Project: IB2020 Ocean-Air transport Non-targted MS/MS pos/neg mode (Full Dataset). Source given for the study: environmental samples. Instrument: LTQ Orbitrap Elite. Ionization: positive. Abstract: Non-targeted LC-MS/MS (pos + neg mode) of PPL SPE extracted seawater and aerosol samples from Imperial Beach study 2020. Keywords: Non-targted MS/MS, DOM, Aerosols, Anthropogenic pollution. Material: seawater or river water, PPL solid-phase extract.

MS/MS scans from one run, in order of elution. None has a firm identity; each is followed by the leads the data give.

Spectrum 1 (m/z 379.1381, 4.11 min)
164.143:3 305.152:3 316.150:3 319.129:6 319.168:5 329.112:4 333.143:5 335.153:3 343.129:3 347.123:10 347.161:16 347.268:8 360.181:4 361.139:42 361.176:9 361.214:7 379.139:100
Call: The ion is C19H23O8+. This scan alone may not settle the call.

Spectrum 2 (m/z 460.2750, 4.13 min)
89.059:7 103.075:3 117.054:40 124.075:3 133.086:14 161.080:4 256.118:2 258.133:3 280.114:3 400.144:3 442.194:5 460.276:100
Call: Likely COC(=O)COCCOCCOCCOCCOCCOCCOCCOCCO (C19H38O11, [M+NH4]+). Likely class: Carboxylic acids and derivatives.
Peak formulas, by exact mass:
- 460.276 C19H42NO11+ (precursor)
- 161.080 C7H13O4+
- 133.086 C6H13O3+ (piece *CCOCCOCCO)
- 117.054 C5H9O3+
- 103.075 C5H11O2+
- 89.059 C4H9O2+ (piece *CCOCCO)
Ranked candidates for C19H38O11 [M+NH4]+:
- COC(=O)COCCOCCOCCOCCOCCOCCOCCOCCO 0.71
- O=C(O)CCOCCOCCOCCOCCOCCOCCOCCOCCO 0.05
- other 0.24

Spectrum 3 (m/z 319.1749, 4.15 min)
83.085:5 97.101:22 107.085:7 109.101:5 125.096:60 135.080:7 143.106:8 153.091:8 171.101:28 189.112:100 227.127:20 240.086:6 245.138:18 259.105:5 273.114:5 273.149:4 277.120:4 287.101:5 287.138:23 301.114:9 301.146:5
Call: Tentative formulas, best first: C15H27O7+ (71% of fragment height). The first would be C15H26O7 as [M+H]+. Assuming C15H27O7+: fragment formulas: 245.138 C12H21O5+, 227.127 C12H19O4+, 189.112 C9H17O4+, 171.101 C9H15O3+, 153.091 C9H13O2+, 143.106 C8H15O2+, 135.080 C9H11O+, 125.096 C8H13O+, 109.101 C8H13+, 107.085 C8H11+, 97.101 C7H13+, 83.085 C6H11+. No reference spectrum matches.

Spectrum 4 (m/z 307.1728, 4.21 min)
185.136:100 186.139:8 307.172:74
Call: Tentative formulas, best first: C18H27O2S+ (86% of fragment height). The first would be C18H26O2S as [M+H]+. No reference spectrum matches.

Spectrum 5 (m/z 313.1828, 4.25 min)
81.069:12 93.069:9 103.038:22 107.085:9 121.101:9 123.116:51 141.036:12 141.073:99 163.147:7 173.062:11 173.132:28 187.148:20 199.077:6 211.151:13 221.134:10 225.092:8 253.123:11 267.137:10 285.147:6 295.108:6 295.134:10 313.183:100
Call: Tentative formulas, best first: C17H29O3S+ (78% of fragment height). Assuming C17H29O3S+: fragments: 221.134 C14H21S+, 211.151 C13H23S+, 187.148 C14H19+, 173.132 C13H17+, 173.062 C8H13O2S+, 163.147 C12H19+, 141.073 C8H13S+, 141.036 C7H9OS+, 123.116 C9H15+, 121.101 C9H13+, 107.085 C8H11+, 103.038 C4H7O3+, 93.069 C7H9+, 81.069 C6H9+. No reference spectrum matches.

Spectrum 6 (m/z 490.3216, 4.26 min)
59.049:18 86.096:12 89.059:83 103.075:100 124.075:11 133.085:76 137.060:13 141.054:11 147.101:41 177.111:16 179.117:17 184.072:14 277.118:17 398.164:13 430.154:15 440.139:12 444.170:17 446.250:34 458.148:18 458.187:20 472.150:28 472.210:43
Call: Tentatively COCCOCCOCCOCCOCCOCCOCCOCCOCCOCCO (C21H44O11, [M+NH4]+). Likely class: Organooxygen compounds.
Peak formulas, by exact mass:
- 184.072 C9H12O4+•
- 177.111 C8H17O4+
- 147.101 C7H15O3+
- 141.054 C7H9O3+
- 137.060 C8H9O2+
- 133.085 C6H13O3+
- 103.075 C5H11O2+
- 89.059 C4H9O2+
- 59.049 C3H7O+
Ranked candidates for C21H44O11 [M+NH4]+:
- COCCOCCOCCOCCOCCOCCOCCOCCOCCOCCO 0.68
- other 0.32

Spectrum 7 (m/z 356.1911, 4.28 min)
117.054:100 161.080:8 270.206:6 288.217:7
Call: Tentatively COC(=O)COCCOCCOCCOCCOCC(=O)OC (C14H26O9, [M+NH4]+). Likely class: Carboxylic acids and derivatives.
Peak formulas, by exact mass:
- 161.080 C7H13O4+ loss of C7H17NO5
- 117.054 C5H9O3+
Ranked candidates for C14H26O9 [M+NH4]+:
- COC(=O)COCCOCCOCCOCCOCC(=O)OC 0.64
- O=C(O)CCOCCOCCOCCOCCOCCC(=O)O 0.09
- other 0.27

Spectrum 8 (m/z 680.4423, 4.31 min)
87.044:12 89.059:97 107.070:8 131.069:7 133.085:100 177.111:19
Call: Ion C30H66NO15+, likely [M+NH4]+ of C30H62O15; structure open. Likely class: Organooxygen compounds.
Peak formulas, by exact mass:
- 177.111 C8H17O4+
- 133.085 C6H13O3+
- 131.069 C6H11O3+
- 107.070 C4H11O3+
- 89.059 C4H9O2+
- 87.044 C4H7O2+
Ranked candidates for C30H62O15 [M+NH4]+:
- CCOCCOCCOCCOCCOCCOCCOCCOCCOCCOCCOCCOCCOCCOCCO 0.43
- OCCOCCOCCOCCOCCOCCOCCCCOCCOCCOCCOCCOCCOCCOCCO 0.17
- other 0.40

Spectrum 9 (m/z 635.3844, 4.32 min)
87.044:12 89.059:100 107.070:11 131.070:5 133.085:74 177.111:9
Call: Likely HO-PEG14-OH, OCCOCCOCCOCCOCCOCCOCCOCCOCCOCCOCCOCCOCCOCCO (C28H58O15, [M+H]+). Likely class: Organooxygen compounds.
Peak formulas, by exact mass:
- 177.111 C8H17O4+ (piece *CCOCCOCCOCCO)
- 133.085 C6H13O3+ (piece *CCOCCOCCO)
- 131.070 C6H11O3+
- 107.070 C4H11O3+ (piece *OCCOCCO)
- 89.059 C4H9O2+ (piece *CCOCCO)
- 87.044 C4H7O2+
Ranked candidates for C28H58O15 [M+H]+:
- HO-PEG14-OH, OCCOCCOCCOCCOCCOCCOCCOCCOCCOCCOCCOCCOCCOCCO 0.71
- other 0.29

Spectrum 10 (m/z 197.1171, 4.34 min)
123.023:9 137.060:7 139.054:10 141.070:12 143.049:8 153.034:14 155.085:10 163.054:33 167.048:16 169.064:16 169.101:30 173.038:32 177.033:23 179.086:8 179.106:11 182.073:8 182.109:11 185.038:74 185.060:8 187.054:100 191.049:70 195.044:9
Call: The ion is C11H17O3+. This scan alone may not settle the call.

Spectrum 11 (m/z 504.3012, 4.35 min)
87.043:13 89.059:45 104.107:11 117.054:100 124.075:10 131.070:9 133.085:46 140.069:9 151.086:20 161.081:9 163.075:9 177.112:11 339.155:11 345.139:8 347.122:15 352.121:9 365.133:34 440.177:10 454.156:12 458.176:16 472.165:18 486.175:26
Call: Tentative composition C21H46NO12+.
Peak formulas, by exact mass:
- 177.112 C8H17O4+
- 163.075 C10H11O2+
- 161.081 C7H13O4+
- 140.069 C7H10NO2+
- 133.085 C6H13O3+
- 131.070 C6H11O3+
- 124.075 C7H10NO+
- 117.054 C5H9O3+
- 104.107 C5H14NO+
- 89.059 C4H9O2+
- 87.043 C4H7O2+
Ranked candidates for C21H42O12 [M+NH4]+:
- O=C(O)CCOCCOCCOCCOCCOCCOCCOCCOCCOCCO 0.07
- COC(=O)COCCOCCOCCOCCOCCOCCOCCOCCOCCO 0.07
- other 0.86

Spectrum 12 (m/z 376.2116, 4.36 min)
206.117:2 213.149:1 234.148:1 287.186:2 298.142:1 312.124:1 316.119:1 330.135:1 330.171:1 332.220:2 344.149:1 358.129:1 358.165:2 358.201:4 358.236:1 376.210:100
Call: Tentative composition C21H30NO5+.
Peak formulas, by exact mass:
- 376.210 C21H30NO5+ (precursor)
- 358.201 C21H28NO4+ loss of H2O
- 332.220 C20H30NO3+ loss of CO2
- 298.142 C18H20NO3+ loss of C3H10O2
- 287.186 C18H25NO2+•
- 234.148 C14H20NO2+ loss of C7H10O3
- 213.149 C12H21O3+ loss of C9H9NO2
- 206.117 C12H16NO2+ loss of C9H14O3
Ranked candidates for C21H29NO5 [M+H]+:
- CCC1C2C(CCCN3C(C4CCC(=O)O4)CCC23)OC12C=C(C)C(=O)O2 0.43
- other 0.57

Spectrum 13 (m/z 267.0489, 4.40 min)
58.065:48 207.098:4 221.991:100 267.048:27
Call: [M+H]+ of C12H15BrN2; a weak lead is 5-Bromo-DMT, CN(C)CCc1c[nH]c2ccc(Br)cc12 or something close to it. Likely class: Indoles and derivatives.
Peak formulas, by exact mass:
- 267.048 C12H16BrN2+ (precursor)
- 221.991 C10H9BrN+ loss of C2H7N
- 58.065 C3H8N+
Ranked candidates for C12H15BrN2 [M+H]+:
- 5-Bromo-DMT, CN(C)CCc1c[nH]c2ccc(Br)cc12 0.35
- 2-(6-bromo-1H-indol-3-yl)-N,N-dimethylethanamine, CN(C)CCc1c[nH]c2cc(Br)ccc12 0.05
- other 0.60

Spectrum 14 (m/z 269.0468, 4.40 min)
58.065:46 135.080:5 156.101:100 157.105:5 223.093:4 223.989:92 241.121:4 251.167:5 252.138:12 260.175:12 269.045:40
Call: Neutral losses: C2H7N to 223.989. By mass alone: 58.065 C3H8N+. Formula: undetermined. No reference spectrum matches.

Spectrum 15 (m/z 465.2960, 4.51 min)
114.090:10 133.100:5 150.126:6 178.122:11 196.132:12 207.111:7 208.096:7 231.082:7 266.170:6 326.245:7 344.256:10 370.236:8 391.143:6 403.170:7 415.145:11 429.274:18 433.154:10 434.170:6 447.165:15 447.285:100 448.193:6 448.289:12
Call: The ion is C25H41N2O6+. This scan alone may not settle the call.
Peak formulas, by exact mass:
- 447.285 C25H39N2O5+ loss of H2O
- 429.274 C25H37N2O4+ loss of 2 H2O
- 370.236 C23H32NO3+ loss of C2H9NO3
- 344.256 C22H34NO2+ loss of C3H7NO4
- 208.096 C11H14NO3+
- 196.132 C11H18NO2+
- 178.122 C11H16NO+
- 150.126 C10H16N+
- 133.100 C10H13+
- 114.090 C6H12NO+

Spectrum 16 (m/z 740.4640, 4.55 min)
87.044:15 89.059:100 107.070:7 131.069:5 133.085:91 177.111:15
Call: Likely HO-PEG16-OH, OCCOCCOCCOCCOCCOCCOCCOCCOCCOCCOCCOCCOCCOCCOCCOCCO (C32H66O17, [M+NH4]+). Likely class: Organooxygen compounds.
Peak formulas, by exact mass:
- 177.111 C8H17O4+ (piece *CCOCCOCCOCCO)
- 133.085 C6H13O3+ (piece *CCOCCOCCO)
- 131.069 C6H11O3+
- 107.070 C4H11O3+ (piece *OCCOCCO)
- 89.059 C4H9O2+ (piece *CCOCCO)
- 87.044 C4H7O2+
Ranked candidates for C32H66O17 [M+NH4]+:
- HO-PEG16-OH, OCCOCCOCCOCCOCCOCCOCCOCCOCCOCCOCCOCCOCCOCCOCCOCCO 0.83
- other 0.17

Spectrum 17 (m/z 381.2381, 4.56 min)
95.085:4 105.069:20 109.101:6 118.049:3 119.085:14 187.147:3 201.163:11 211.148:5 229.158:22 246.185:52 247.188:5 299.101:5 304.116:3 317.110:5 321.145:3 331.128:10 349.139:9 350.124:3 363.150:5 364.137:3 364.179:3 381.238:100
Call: By mass alone: 119.085 C9H11+, 118.049 C4H8NO3+, 109.101 C8H13+, 105.069 C8H9+, 95.085 C7H11+. Tentative formulas, best first: C20H33N2O5+ (53% of fragment height). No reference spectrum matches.

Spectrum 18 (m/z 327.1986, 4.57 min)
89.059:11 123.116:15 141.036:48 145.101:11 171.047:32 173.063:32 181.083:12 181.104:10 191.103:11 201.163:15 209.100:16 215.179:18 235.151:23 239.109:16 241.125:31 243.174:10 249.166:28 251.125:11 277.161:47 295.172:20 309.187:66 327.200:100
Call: Neutral losses: H2O to 309.187, CH4O to 295.172. By mass alone: 123.116 C9H15+, 89.059 C4H9O2+. Often a marker: 89.059 (polyethylene glycol unit); isomers are possible. Formula: undetermined. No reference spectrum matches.

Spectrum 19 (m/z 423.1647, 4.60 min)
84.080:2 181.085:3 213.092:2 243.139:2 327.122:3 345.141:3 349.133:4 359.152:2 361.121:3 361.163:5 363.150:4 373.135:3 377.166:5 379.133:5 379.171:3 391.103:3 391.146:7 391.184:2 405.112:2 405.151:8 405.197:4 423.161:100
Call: By mass alone: 84.080 C5H10N+. Often a marker: 84.080 (lysine or pipecolate immonium); isomers are possible. Formula: undetermined. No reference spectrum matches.

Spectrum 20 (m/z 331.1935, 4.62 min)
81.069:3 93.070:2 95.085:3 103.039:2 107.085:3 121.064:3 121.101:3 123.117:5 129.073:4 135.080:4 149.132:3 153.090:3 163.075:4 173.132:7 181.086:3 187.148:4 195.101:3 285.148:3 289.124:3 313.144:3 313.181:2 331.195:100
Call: Neutral losses: H2O to 313.181. By mass alone: 173.132 C13H17+, 149.132 C11H17+, 123.117 C9H15+, 121.101 C9H13+, 121.064 C8H9O+, 107.085 C8H11+, 103.039 C4H7O3+, 95.085 C7H11+, 93.070 C7H9+, 81.069 C6H9+. Tentative formulas, best first: C17H31O4S+ (86% of fragment height). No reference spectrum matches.

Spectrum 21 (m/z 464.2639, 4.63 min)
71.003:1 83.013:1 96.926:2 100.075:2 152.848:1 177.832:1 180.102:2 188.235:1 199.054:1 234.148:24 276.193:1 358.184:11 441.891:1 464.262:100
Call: Tentative composition C25H38NO7+.
Peak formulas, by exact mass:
- 464.262 C25H38NO7+ (precursor)
- 358.184 C17H28NO7+ loss of C8H10
- 234.148 C14H20NO2+
- 180.102 C10H14NO2+
- 100.075 C5H10NO+
- 83.013 C4H3O2+

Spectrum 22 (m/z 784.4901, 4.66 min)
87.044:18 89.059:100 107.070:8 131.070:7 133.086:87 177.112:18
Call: Likely HO-PEG17-OH, OCCOCCOCCOCCOCCOCCOCCOCCOCCOCCOCCOCCOCCOCCOCCOCCOCCO (C34H70O18, [M+NH4]+).
Peak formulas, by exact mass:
- 177.112 C8H17O4+ (piece *CCOCCOCCOCCO)
- 133.086 C6H13O3+ (piece *CCOCCOCCO)
- 131.070 C6H11O3+
- 107.070 C4H11O3+ (piece *OCCOCCO)
- 89.059 C4H9O2+ (piece *CCOCCO)
- 87.044 C4H7O2+
Ranked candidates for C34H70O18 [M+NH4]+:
- HO-PEG17-OH, OCCOCCOCCOCCOCCOCCOCCOCCOCCOCCOCCOCCOCCOCCOCCOCCOCCO 0.87
- other 0.13
